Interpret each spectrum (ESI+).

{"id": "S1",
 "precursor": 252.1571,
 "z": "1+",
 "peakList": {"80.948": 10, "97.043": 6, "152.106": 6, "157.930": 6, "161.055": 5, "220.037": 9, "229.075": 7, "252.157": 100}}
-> Composition C12H23NNaO3+; not identified further. Another ion of the same compound would help confirm this. Retention 4.7 min.

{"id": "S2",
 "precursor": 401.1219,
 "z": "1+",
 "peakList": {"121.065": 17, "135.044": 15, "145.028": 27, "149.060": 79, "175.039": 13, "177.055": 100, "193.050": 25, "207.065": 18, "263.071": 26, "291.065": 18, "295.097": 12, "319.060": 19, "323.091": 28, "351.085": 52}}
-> Likely formula C21H20O8 ([M+H]+, ion C21H21O8+). (p = 0.71). Retention 4.7 min.
Peak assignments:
323.091 C19H15O5+ loss of C2H6O3
319.060 C19H11O5+ loss of C2H10O3
295.097 C18H15O4+
291.065 C18H11O4+
263.071 C17H11O3+
207.065 C11H11O4+
193.050 C10H9O4+
177.055 C10H9O3+
175.039 C10H7O3+
149.060 C9H9O2+
145.028 C9H5O2+
135.044 C8H7O2+
121.065 C8H9O+

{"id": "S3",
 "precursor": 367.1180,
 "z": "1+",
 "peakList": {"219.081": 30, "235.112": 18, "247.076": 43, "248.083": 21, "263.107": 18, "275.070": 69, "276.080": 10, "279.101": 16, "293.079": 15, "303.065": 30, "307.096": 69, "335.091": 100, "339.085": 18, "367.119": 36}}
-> Composition C21H19O6+; not identified further. Retention 4.9 min.

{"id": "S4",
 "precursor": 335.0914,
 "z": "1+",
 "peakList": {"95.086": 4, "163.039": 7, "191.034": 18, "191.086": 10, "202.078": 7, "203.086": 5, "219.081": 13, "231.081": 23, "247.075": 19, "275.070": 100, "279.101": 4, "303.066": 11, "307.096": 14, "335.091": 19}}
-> Composition C20H15O5+; not identified further. Retention 4.9 min.

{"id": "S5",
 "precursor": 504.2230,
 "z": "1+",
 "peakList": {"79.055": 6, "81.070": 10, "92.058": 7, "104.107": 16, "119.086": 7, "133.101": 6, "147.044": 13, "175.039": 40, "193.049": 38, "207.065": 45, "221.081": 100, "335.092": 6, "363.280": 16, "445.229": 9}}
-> Low-mass fragments fit 133.101 C10H13+, 119.086 C9H11+, 104.107 C5H14NO+, 81.070 C6H9+, 79.055 C6H7+. Commonly read as 104.107 (choline), though other structures fit. Retention 5.4 min.

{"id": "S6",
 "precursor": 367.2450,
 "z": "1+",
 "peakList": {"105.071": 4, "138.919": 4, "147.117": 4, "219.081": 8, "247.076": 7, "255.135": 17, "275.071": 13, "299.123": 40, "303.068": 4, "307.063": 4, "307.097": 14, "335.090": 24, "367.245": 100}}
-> Low-mass fragments fit 147.117 C11H15+, 105.071 C8H9+. Retention 4.8 min.

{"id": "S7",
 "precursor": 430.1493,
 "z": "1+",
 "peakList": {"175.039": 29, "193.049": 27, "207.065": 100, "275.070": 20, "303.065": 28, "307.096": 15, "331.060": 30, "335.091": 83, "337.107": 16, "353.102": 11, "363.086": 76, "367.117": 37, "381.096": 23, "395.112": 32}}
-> Composition C22H24NO8+; not identified further. Retention 4.9 min.

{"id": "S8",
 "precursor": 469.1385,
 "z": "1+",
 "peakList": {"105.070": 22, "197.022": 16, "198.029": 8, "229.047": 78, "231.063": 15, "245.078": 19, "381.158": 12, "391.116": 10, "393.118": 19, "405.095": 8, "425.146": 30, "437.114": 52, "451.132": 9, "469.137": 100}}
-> Neutral losses: CH4O to 437.114. Low-mass fragments fit 105.070 C8H9+. Retention 5.2 min.

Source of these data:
Species: Stachytarpheta cayennensis
Instrument: Q Exactive
Material: plant
Latitude and longitude as deposited: 21.63 N, 158.05 W
Method: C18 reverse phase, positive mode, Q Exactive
Extract: methanol-water (4:1)
Title: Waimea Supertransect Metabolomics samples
